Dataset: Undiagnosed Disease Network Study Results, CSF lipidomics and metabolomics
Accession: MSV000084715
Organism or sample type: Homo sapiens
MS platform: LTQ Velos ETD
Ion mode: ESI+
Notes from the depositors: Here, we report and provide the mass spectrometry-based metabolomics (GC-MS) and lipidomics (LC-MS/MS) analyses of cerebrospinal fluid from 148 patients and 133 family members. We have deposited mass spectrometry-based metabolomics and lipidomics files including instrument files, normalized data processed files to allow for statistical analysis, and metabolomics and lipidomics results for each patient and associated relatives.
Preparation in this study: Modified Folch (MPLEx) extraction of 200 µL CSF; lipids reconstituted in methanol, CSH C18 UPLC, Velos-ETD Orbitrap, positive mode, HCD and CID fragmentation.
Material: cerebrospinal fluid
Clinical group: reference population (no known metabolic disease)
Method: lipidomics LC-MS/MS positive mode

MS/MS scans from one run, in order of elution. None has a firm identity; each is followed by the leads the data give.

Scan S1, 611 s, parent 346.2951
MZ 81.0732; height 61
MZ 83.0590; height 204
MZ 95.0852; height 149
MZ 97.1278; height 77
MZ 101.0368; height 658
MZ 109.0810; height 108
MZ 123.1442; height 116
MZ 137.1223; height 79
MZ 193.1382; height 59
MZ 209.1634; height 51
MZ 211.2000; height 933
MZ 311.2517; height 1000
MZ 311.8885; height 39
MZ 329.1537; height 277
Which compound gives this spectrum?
Tentative composition C19H40NO4+. This scan alone may not settle the call. Much of the strong signal is not assigned to this ion.

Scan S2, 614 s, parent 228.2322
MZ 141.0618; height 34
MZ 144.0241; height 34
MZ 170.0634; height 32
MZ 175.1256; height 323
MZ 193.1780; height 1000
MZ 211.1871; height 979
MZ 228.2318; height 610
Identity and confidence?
Tentative composition C14H30NO+. This scan alone may not settle the call. Much of the strong signal is not assigned to this ion.

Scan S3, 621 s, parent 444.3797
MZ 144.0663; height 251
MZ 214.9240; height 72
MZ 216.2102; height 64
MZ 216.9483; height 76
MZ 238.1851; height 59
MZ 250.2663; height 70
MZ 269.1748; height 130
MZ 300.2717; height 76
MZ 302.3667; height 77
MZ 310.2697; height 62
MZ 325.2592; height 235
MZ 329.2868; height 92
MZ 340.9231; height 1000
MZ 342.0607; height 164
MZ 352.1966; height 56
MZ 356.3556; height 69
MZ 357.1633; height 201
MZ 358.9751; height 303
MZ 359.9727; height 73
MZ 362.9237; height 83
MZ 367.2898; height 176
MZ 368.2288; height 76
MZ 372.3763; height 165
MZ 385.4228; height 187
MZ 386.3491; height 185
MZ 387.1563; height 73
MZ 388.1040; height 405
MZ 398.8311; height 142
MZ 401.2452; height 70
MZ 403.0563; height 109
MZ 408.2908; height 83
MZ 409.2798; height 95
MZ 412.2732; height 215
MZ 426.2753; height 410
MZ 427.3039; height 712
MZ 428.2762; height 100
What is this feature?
Likely siloxane background ion. This scan alone may not settle the call. Confidence 0.93.

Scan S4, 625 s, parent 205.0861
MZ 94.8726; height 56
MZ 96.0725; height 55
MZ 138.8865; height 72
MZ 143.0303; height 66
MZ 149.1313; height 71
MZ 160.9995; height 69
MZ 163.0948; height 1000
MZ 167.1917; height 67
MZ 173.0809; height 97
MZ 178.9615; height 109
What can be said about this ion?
Tentative composition C12H13O3+. This scan alone may not settle the call.

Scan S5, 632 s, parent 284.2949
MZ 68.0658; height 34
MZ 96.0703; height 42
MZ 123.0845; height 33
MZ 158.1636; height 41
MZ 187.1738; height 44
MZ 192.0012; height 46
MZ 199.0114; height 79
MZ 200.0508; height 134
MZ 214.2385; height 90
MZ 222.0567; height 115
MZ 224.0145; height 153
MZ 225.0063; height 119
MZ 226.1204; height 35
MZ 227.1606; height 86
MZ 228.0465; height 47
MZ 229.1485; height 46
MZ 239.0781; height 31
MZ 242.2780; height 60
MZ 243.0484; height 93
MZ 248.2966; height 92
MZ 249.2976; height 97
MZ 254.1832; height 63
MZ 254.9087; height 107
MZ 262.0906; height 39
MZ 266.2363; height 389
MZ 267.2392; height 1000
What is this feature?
Tentative composition C18H38NO+.

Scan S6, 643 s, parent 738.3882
MZ 229.0994; height 45; assignment C13H18KO+
MZ 548.2527; height 113; assignment C29H39KN3O5+
MZ 549.2558; height 19
MZ 738.3894; height 1000; assignment precursor
Annotation?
[M+K]+ of C42H57N3O6; best candidate, uncertain: Antioxidant TH-1790, Cc1cc(C(C)(C)C)c(O)c(C)c1Cn1c(=O)n(Cc2c(C)cc(C(C)(C)C)c(O)c2C)c(=O)n(Cc2c(C)cc(C(C)(C)C)c(O)c2C)c1=O. Another ion of the same compound would help confirm this. Confidence 0.68.

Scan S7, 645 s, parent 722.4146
MZ 191.1436; height 20; assignment C13H19O+
MZ 213.1256; height 165; assignment C13H18NaO+
MZ 532.2795; height 465; assignment C29H39N3NaO5+
MZ 722.4152; height 1000; assignment precursor
What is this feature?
[M+Na]+ of C42H57N3O6; best candidate, uncertain: Antioxidant TH-1790, Cc1cc(C(C)(C)C)c(O)c(C)c1Cn1c(=O)n(Cc2c(C)cc(C(C)(C)C)c(O)c2C)c(=O)n(Cc2c(C)cc(C(C)(C)C)c(O)c2C)c1=O. Likely class: Benzene and substituted derivatives. Confidence 0.57.
Candidates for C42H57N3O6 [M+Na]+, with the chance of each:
  Antioxidant TH-1790, Cc1cc(C(C)(C)C)c(O)c(C)c1Cn1c(=O)n(Cc2c(C)cc(C(C)(C)C)c(O)c2C)c(=O)n(Cc2c(C)cc(C(C)(C)C)c(O)c2C)c1=O (0.57)
  CCc1cc(Cn2c(=O)n(Cc3cc(CC)c(O)c(C(C)(C)C)c3)c(=O)n(Cc3cc(CC)c(O)c(C(C)(C)C)c3)c2=O)cc(C(C)(C)C)c1O (0.04)
  CC(C)c1cc(Cn2c(=O)n(Cc3cc(C(C)C)c(O)c(C(C)C)c3)c(=O)n(Cc3cc(C(C)C)c(O)c(C(C)C)c3)c2=O)cc(C(C)C)c1O (0.04)
  other (0.35)

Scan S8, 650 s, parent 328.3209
MZ 95.0855; height 110; assignment C7H11+
MZ 97.1012; height 59; assignment C7H13+
MZ 109.1014; height 81; assignment C8H13+
MZ 111.1169; height 37
MZ 123.1171; height 50; assignment C9H15+
MZ 267.2687; height 67; assignment C18H35O+ loss of C2H7NO
MZ 310.3112; height 281; assignment C20H40NO+ loss of H2O
MZ 311.2951; height 961; assignment C20H39O2+ loss of NH3
MZ 328.3217; height 1000; assignment precursor
Best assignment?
[M+H]+ of C20H41NO2; probably NAE 18:0, CCCCCCCCCCCCCCCCCC(=O)NCCO or a near isomer. Likely class: Organonitrogen compounds. Confidence 0.70.
Candidates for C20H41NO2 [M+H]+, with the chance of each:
  NAE 18:0, CCCCCCCCCCCCCCCCCC(=O)NCCO (0.70)
  other (0.30)

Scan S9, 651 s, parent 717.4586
MZ 191.1522; height 71
MZ 532.0968; height 67
MZ 644.2631; height 307
MZ 699.7252; height 160
MZ 700.4320; height 1000; assignment C42H58N3O6+ loss of NH3
Identity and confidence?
[M+NH4]+ of C42H57N3O6, probably Antioxidant TH-1790, Cc1cc(C(C)(C)C)c(O)c(C)c1Cn1c(=O)n(Cc2c(C)cc(C(C)(C)C)c(O)c2C)c(=O)n(Cc2c(C)cc(C(C)(C)C)c(O)c2C)c1=O. This scan alone may not settle the call. Confidence 0.76.
Candidates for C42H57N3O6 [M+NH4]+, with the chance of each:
  Antioxidant TH-1790, Cc1cc(C(C)(C)C)c(O)c(C)c1Cn1c(=O)n(Cc2c(C)cc(C(C)(C)C)c(O)c2C)c(=O)n(Cc2c(C)cc(C(C)(C)C)c(O)c2C)c1=O (0.76)
  other (0.24)

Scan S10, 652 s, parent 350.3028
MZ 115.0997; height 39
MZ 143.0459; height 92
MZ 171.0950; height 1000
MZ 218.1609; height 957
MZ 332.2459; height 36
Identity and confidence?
The ion is C20H41NNaO2+. Another ion of the same compound would help confirm this.

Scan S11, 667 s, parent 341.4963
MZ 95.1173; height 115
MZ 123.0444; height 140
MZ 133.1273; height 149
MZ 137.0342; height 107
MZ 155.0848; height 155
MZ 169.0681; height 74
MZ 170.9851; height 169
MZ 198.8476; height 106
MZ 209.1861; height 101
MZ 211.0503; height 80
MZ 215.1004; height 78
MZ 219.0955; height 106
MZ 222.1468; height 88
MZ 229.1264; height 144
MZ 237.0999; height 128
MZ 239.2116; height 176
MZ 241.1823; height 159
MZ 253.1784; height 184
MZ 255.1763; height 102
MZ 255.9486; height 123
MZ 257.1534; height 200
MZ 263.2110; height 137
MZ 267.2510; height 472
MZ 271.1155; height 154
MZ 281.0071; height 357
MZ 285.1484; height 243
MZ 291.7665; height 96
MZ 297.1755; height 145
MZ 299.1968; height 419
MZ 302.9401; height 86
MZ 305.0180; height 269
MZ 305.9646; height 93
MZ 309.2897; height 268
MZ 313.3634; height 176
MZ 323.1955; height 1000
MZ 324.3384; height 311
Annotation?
By mass alone: 137.0342 C6H5N2O2+, 123.0444 C7H7O2+.

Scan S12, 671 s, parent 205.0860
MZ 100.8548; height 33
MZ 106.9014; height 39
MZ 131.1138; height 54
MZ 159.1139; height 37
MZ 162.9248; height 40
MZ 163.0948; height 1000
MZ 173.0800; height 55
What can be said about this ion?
Tentative composition C12H13O3+. This scan alone may not settle the call.

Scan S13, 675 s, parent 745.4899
MZ 203.1019; height 55
MZ 219.1100; height 1000; assignment C7H15N4O4+
MZ 672.2163; height 121
MZ 727.5825; height 85
MZ 728.3929; height 347
What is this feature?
Likely formula C44H61N3O6 ([M+NH4]+, ion C44H65N4O6+). Another ion of the same compound would help confirm this. Confidence 0.72.

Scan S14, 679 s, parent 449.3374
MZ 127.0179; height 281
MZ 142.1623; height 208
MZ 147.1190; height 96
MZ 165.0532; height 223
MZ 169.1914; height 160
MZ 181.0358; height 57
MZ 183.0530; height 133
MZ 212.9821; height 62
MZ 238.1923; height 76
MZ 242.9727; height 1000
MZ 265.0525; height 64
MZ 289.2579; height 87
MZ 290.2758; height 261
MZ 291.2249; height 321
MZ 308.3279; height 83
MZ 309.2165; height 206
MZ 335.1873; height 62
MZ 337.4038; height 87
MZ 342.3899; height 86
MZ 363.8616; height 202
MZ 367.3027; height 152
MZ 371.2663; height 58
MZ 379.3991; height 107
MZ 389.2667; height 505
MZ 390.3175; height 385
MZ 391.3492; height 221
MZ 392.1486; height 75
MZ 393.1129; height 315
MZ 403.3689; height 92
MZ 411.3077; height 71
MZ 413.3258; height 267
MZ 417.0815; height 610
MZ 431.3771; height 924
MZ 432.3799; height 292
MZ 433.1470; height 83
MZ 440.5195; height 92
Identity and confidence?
Tentative composition C26H45N2O4+. This scan alone may not settle the call. Much of the strong signal is not assigned to this ion.

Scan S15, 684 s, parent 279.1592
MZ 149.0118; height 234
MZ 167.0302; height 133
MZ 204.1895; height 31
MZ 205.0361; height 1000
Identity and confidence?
The ion is C16H23O4+. This scan alone may not settle the call. Much of the strong signal is not assigned to this ion.

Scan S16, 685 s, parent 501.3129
MZ 333.1261; height 100; assignment C18H22O4P+
MZ 389.1886; height 1000; assignment C22H30O4P+
MZ 445.2514; height 399; assignment C26H38O4P+ loss of C4H8
MZ 501.3159; height 68; assignment precursor
Annotation?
Likely formula C30H45O4P ([M+H]+, ion C30H46O4P+). Confidence 0.78.
Candidates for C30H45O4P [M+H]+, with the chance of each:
  CC1c2cc(C(C)(C)C)cc(C(C)(C)C)c2OP(=O)(O)Oc2c1cc(C(C)(C)C)cc2C(C)(C)C (0.22)
  Cc1c(C(C)(C)C)cc(C(C)(C)C)c2c1-c1c(C)c(C(C)(C)C)cc(C(C)(C)C)c1OP(=O)(O)O2 (0.06)
  CC(C)(C)c1cc2c(c(C(C)(C)C)c1)OP(=O)(O)Oc1c(cc(C(C)(C)C)cc1C(C)(C)C)CC2 (0.04)
  other (0.68)
